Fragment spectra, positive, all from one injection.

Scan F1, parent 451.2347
70.065 63 C4H8N+
72.080 9 C4H10N+
86.096 28 C5H12N+
110.071 5 C5H8N3+
116.070 8 C5H10NO2+
120.081 80 C8H10N+
130.065 9 C9H8N+
132.081 16 C9H10N+
144.081 7 C10H10N+
147.092 13 C9H11N2+
159.092 34 C10H11N2+
166.086 5 C9H12NO2+
175.087 100 C10H11N2O+
183.149 10 C10H19N2O+
187.087 20 C11H11N2O+
195.149 4 C11H19N2O+
212.103 12 C9H14N3O3+
229.156 5
287.140 18 C16H19N2O3+
304.167 7 C16H22N3O3+
306.161 34
334.156 19
Result: Tentatively CC(C)C(NC(=O)C(Cc1c[nH]c2ccccc12)NC(=O)C(N)Cc1ccccc1)C(=O)O or a related isomer (C25H30N4O4, [M+H]+). Observed at 312 s.
Candidates for C25H30N4O4 [M+H]+, with the chance of each: CC(C)C(NC(=O)C(Cc1c[nH]c2ccccc12)NC(=O)C(N)Cc1ccccc1)C(=O)O, p=0.52; other, p=0.48

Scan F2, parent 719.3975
86.096 37 C5H12N+
115.086 9 C5H11N2O+
120.081 13 C8H10N+
136.076 11 C8H10NO+
187.108 14 C8H15N2O3+
195.113 7 C10H15N2O2+
226.119 14 C10H16N3O3+
229.155 8 C11H21N2O3+
233.128 100 C13H17N2O2+
245.186 10 C12H25N2O3+
249.160 9 C14H21N2O2+
261.123 78 C14H17N2O3+
278.150 15 C14H20N3O3+
312.156 9 C14H22N3O5+
323.171 9
331.161 13
374.208 32 C20H28N3O4+
428.214 26 C18H30N5O7+
475.215 8 C18H31N6O9+
505.301 57
588.298 9
689.327 6
Result: Ion formula probably C35H55N6O10+. Observed at 327 s.
Candidates for C35H54N6O10 [M+H]+, with the chance of each: CCC(C)C(NC(=O)C1CCCN1C(=O)C(N)Cc1ccc(O)cc1)C(=O)NC(CC(=O)O)C(=O)NC(CC(C)C)C(=O)NC(C(=O)O)C(C)C, p=0.38; other, p=0.62

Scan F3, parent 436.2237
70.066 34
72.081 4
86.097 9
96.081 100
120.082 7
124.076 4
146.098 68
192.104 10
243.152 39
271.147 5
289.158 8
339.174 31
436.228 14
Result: Low-mass fragments fit 96.081 C6H10N+, 86.097 C5H12N+, 70.066 C4H8N+. Possible markers: 70.066 (proline immonium). Formula: undetermined. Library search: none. Observed at 329 s.

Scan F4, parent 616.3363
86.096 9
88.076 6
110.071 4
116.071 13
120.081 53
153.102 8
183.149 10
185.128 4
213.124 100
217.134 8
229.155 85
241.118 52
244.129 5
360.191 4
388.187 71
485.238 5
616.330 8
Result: Low-mass fragments fit 153.102 C8H13N2O+, 120.081 C8H10N+, 116.071 C5H10NO2+, 88.076 C4H10NO+, 86.096 C5H12N+. Possible markers: 120.081 (phenylalanine immonium). Formula: undetermined. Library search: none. Observed at 329 s.

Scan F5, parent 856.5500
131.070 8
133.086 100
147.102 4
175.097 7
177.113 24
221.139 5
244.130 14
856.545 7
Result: Low-mass fragments fit 131.070 C6H11O3+. Formula: undetermined. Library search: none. Observed at 332 s.

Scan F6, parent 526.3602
72.081 7 C4H10N+
84.081 5 C5H10N+
86.096 28 C5H12N+
155.118 32 C8H15N2O+
183.113 100 C9H15N2O2+
229.155 7 C11H21N2O3+
245.186 14 C12H25N2O3+
254.187 8 C13H24N3O2+
282.182 36 C14H24N3O3+
395.265 6 C20H35N4O4+
Result: Ion formula probably C26H48N5O6+. Observed at 335 s.

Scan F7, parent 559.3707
87.044 15 C4H7O2+
89.060 100 C4H9O2+
101.060 9 C5H9O2+
103.075 11 C5H11O2+
133.086 46
147.102 12 C7H15O3+
177.112 4 C8H17O4+
191.128 4 C9H19O4+
263.140 4
446.211 5
Result: Likely formula C26H54O12 ([M+H]+, ion C26H55O12+). Likely class: Organooxygen compounds. Observed at 336 s.

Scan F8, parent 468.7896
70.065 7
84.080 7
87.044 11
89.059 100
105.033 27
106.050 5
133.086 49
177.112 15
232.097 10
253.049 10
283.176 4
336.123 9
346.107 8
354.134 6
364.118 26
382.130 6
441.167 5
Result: Low-mass fragments fit 89.059 C4H9O2+, 87.044 C4H7O2+, 84.080 C5H10N+, 70.065 C4H8N+. Possible markers: 89.059 (polyethylene glycol unit). Formula: undetermined. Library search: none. Observed at 357 s.

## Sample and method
Sample origin: Escherichia coli
Acquired on: Orbitrap ID-X
Preparation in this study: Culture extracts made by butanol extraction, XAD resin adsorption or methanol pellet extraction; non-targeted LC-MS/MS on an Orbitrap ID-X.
Extract: XAD resin
Method: Orbitrap ID-X LC-MS/MS
Title: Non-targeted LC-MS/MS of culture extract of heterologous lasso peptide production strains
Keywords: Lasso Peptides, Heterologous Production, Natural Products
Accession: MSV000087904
